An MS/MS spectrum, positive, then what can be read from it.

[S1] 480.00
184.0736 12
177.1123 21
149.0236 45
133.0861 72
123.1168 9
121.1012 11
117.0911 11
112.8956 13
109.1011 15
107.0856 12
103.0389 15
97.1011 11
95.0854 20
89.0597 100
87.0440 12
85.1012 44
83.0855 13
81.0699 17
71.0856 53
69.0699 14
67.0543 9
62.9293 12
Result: Reads as inorganic or metal-containing ion. This scan alone may not settle the call. Retention 26.7 min.

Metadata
Organism listed for the study: Water
Method: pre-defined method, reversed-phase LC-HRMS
Material: river water passive sampler extract
MassIVE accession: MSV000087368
